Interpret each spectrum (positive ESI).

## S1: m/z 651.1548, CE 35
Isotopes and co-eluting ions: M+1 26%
271.075:100[C19H11O2+] 272.104:86[C16H16O4+•] 434.139:6 476.218:4 519.252:36 520.125:78 566.078:10 634.141:5
What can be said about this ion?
Ion formula C29H31O17+; adduct and structure open. This scan alone may not settle the call. Confidence 0.98. RT 51.6 min.

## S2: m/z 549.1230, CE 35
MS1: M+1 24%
301.143:100[C18H21O4+] 302.083:8
Which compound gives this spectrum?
Best ion formula, uncertain: C25H25O14+. This scan alone may not settle the call. Confidence 0.83. RT 52.0 min.
Candidates, with the chance of each: 0.13 Peonidin 3-(6''-malonyl-glucoside), COc1cc(-c2[o+]c3cc(O)cc(O)c3cc2OC2OC(COC(=O)CC(=O)O)C(O)C(O)C2O)ccc1O as [M]+ | 0.05 Chrysoeriol 7-O-(6''-malonyl-glucoside), COc1cc(-c2cc(=O)c3c(O)cc(OC4OC(COC(=O)CC(=O)O)C(O)C(O)C4O)cc3o2)ccc1O as [M+H]+ | 0.05 COc1c(OC2OC(COC(=O)CC(=O)O)C(O)C(O)C2O)cc2oc(-c3ccc(O)cc3)cc(=O)c2c1O as [M+H]+ | 0.04 COc1c(OC2OC(COC(=O)CC(=O)O)C(O)C(O)C2O)cc2occ(-c3ccc(O)cc3)c(=O)c2c1O as [M+H]+ | 0.73 none of these

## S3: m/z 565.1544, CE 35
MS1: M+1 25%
271.061:100[C15H11O5+] 317.184:57 433.128:42[C25H21O7+] 479.114:4 547.157:4
What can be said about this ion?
[M+H]+ of C26H28O14; a weak lead is Apiin, O=c1cc(-c2ccc(O)cc2)oc2cc(OC3OC(CO)C(O)C(O)C3OC3OCC(O)(CO)C3O)cc(O)c12 or something close to it. Confidence 0.55. RT 51.9 min.
Candidates, with the chance of each: 0.55 Apiin, O=c1cc(-c2ccc(O)cc2)oc2cc(OC3OC(CO)C(O)C(O)C3OC3OCC(O)(CO)C3O)cc(O)c12 as [M+H]+ | 0.05 Pelargonidin 3-lathyroside, OCC1OC(Oc2cc3c(O)cc(O)cc3[o+]c2-c2ccc(O)cc2)C(OC2OCC(O)C(O)C2O)C(O)C1O as [M]+ | 0.40 none of these

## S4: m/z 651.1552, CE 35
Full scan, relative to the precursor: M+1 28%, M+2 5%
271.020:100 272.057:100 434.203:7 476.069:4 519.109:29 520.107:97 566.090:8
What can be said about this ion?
Ion formula C29H31O17+; adduct and structure open. This scan alone may not settle the call. Some main peaks are unassigned, so the spectrum may be mixed. RT 52.2 min.

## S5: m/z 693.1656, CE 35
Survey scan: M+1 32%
271.065:100[C8H15O10+] 272.069:76[C15H12O5+•] 273.056:64 315.163:10 519.099:12[C20H23O16+] 520.081:19 521.074:56 608.105:6 609.123:25[C30H25O14+ (CH8O4 lost)] 677.339:10
What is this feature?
Best ion formula, uncertain: C31H33O18+. Confidence 0.54. RT 52.1 min.

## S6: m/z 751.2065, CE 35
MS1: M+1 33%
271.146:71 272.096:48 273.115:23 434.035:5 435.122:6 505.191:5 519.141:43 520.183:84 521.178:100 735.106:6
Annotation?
Formula candidates: C28H40N4O18P+ (90% of fragment height). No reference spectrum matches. RT 52.1 min.

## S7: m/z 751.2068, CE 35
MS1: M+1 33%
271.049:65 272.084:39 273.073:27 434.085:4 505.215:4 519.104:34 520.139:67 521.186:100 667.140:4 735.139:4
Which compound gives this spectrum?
Formula candidates: C28H40N4O18P+ (91% of fragment height). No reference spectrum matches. RT 52.1 min.

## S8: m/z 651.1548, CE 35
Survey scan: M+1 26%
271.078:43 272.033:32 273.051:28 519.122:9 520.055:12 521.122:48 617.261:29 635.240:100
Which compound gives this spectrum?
Ion formula C29H31O17+; adduct and structure open. This scan alone may not settle the call. Some main peaks are unassigned, so the spectrum may be mixed. RT 51.8 min.

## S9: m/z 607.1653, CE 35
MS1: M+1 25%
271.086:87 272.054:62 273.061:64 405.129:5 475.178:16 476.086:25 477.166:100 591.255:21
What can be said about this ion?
Formula candidates: C20H37N2O15P2+ (88% of fragment height). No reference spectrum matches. RT 52.1 min.

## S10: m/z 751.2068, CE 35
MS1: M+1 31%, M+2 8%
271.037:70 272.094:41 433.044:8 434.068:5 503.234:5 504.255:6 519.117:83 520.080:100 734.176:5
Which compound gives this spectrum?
Formula candidates: C28H40N4O18P+ (92% of fragment height). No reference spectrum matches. RT 52.0 min.

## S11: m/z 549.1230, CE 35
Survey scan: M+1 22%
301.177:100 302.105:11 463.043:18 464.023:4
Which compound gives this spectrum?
Best ion formula, uncertain: C25H25O14+. This scan alone may not settle the call. RT 51.4 min.

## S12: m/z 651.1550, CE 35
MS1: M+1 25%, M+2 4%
271.046:88[C11H11O8+] 272.085:62 273.085:58 467.325:15 519.055:17[C26H15O12+] 520.070:24[C19H20O17+•] 521.108:100[C27H21O11+] 567.162:10 609.271:10 621.204:15
What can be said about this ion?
Ion formula C29H31O17+; adduct and structure open. This scan alone may not settle the call. Confidence 0.98. RT 51.2 min.

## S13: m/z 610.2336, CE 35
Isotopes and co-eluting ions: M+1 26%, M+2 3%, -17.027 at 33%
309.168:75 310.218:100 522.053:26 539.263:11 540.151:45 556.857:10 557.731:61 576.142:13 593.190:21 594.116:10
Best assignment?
Best ion formula, uncertain: C25H40NO16+. This scan alone may not settle the call. RT 51.6 min.

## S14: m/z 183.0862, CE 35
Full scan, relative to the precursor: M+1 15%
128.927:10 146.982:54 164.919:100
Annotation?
Best ion formula, uncertain: C6H15O6+. Some main peaks are unassigned, so the spectrum may be mixed. RT 51.3 min.

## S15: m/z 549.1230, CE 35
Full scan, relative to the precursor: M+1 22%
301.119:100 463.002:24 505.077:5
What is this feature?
Best ion formula, uncertain: C25H25O14+. This scan alone may not settle the call. RT 51.4 min.

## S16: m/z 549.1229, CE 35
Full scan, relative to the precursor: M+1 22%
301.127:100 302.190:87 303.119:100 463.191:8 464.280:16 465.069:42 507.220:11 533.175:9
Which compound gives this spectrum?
Best ion formula, uncertain: C25H25O14+. This scan alone may not settle the call. RT 51.5 min.

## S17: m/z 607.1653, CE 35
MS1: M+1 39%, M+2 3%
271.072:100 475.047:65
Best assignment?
Formula candidates: C26H32NaO15+ (90% of fragment height). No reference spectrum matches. RT 52.0 min.

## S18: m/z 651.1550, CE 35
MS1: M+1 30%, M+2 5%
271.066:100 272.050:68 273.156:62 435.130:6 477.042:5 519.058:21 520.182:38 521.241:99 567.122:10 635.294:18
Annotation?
Ion formula C29H31O17+; adduct and structure open. This scan alone may not settle the call. Some main peaks are unassigned, so the spectrum may be mixed. RT 52.4 min.

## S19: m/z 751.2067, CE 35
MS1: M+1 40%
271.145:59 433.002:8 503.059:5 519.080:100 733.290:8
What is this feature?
Formula candidates: C28H40N4O18P+ (81% of fragment height). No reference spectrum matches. RT 51.9 min.

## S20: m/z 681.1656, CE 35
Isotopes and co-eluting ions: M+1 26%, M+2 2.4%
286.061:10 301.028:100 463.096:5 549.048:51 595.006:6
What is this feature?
Best ion formula, uncertain: C30H33O18+. This scan alone may not settle the call. Confidence 0.73. RT 52.0 min.
Candidates for C30H32O18 [M+H]+, with the chance of each: 0.10 Chrysoeriol 7-O-(6''-malonyl-apiosyl-glucoside), COc1cc(-c2cc(=O)c3c(O)cc(OC4OC(COC(=O)CC(=O)O)C(O)C(O)C4OC4OCC(O)(CO)C4O)cc3o2)ccc1O | 0.90 none of these

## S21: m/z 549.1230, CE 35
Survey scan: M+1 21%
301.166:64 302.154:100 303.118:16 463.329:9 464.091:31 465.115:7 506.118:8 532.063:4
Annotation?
Best ion formula, uncertain: C25H25O14+. This scan alone may not settle the call. RT 51.5 min.

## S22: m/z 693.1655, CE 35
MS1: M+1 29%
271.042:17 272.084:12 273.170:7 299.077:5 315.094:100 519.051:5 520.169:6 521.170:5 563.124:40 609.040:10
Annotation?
Formula candidates: C23H39N2O18P2+ (87% of fragment height). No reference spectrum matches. RT 52.3 min.

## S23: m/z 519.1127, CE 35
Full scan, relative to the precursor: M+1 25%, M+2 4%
271.061:100[C15H11O5+] 433.084:14
What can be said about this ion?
Best ion formula, uncertain: C24H23O13+. Confidence 0.79. RT 51.9 min.
Candidates, with the chance of each: 0.14 Malonylgenistin, O=C(O)CC(=O)OCC1OC(Oc2cc(O)c3c(=O)c(-c4ccc(O)cc4)coc3c2)C(O)C(O)C1O as [M+H]+ | 0.09 Pelargonidin 3-O-(6-O-malonyl-glucoside), O=C(O)CC(=O)OCC1OC(Oc2cc3c(O)cc(O)cc3[o+]c2-c2ccc(O)cc2)C(O)C(O)C1O as [M]+ | 0.09 O=C(O)CC(=O)OCC1OC(Oc2cc(O)c3c(=O)cc(-c4ccc(O)cc4)oc3c2)C(O)C(O)C1O as [M+H]+ | 0.68 none of these

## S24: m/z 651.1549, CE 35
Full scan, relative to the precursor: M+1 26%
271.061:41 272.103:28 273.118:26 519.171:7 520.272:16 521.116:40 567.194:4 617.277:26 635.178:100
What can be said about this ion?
Ion formula C29H31O17+; adduct and structure open. This scan alone may not settle the call. Some main peaks are unassigned, so the spectrum may be mixed. RT 51.8 min.

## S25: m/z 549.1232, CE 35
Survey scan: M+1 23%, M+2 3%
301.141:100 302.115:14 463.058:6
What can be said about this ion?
Best ion formula, uncertain: C25H25O14+. This scan alone may not settle the call. RT 52.0 min.

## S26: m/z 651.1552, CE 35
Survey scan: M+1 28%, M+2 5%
271.060:100[C15H11O5+] 433.149:5[C22H25O9+] 519.109:59 565.077:5
What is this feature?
Best ion formula, uncertain: C29H31O17+. Confidence 0.64. RT 52.2 min.
Candidates for C29H30O17 [M+H]+, with the chance of each: 0.16 Malonylapiin, O=C(O)CC(=O)OCC1OC(Oc2cc(O)c3c(=O)cc(-c4ccc(O)cc4)oc3c2)C(OC2OCC(O)(CO)C2O)C(O)C1O | 0.03 Apigenin 7-O-(6''-malonyl-apiosyl-glucoside), O=C(O)CC(=O)OCC1OC(OCC2OC(Oc3cc(O)c4c(=O)cc(-c5ccc(O)cc5)oc4c3)C(O)C(O)C2O)C(O)C1O | 0.81 none of these

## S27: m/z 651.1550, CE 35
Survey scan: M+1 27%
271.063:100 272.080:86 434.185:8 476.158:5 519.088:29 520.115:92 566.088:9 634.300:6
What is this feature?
Ion formula C29H31O17+; adduct and structure open. This scan alone may not settle the call. Some main peaks are unassigned, so the spectrum may be mixed. RT 51.7 min.

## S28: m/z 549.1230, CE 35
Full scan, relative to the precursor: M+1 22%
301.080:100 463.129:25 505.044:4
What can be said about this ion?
Best ion formula, uncertain: C25H25O14+. This scan alone may not settle the call. Some main peaks are unassigned, so the spectrum may be mixed. RT 51.4 min.

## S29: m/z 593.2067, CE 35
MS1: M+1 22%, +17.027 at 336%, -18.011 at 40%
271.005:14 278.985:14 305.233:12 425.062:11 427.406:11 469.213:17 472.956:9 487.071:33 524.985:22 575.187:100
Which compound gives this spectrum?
Best ion formula, uncertain: C25H37O16+. Another ion of the same compound would help confirm this. Some main peaks are unassigned, so the spectrum may be mixed. RT 51.5 min.

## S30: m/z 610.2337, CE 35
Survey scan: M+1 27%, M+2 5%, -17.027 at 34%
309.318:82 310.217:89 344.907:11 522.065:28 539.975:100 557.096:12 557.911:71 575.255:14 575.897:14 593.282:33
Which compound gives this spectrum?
Best ion formula, uncertain: C25H40NO16+. This scan alone may not settle the call. Some main peaks are unassigned, so the spectrum may be mixed. RT 51.5 min.

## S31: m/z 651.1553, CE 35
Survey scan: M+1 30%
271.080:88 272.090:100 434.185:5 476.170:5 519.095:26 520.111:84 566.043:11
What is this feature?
Ion formula C29H31O17+; adduct and structure open. This scan alone may not settle the call. RT 52.2 min.

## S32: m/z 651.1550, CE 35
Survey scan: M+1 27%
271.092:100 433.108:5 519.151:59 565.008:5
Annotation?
Ion formula C29H31O17+; adduct and structure open. This scan alone may not settle the call. Some main peaks are unassigned, so the spectrum may be mixed. RT 51.7 min.

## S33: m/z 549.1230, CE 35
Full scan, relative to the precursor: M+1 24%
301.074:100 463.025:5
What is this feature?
Best ion formula, uncertain: C25H25O14+. This scan alone may not settle the call. RT 52.0 min.

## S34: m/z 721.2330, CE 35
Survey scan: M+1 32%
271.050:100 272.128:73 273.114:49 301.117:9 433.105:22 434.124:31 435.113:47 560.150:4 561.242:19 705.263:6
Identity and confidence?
Formula candidates: C42H36F3N2O4S+ (94% of fragment height). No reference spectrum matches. RT 52.4 min.

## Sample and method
Listed for the study as a whole: Petroselinum crispum, blank sample
Instrument: LTQ-FT (Thermo Fisher Scientific)
Run details: treatment: greenhouse grown, 15N labeled; cultivar: Paramount; organism: Petroselinum crispum
Title: LC-MS analysis of parsley
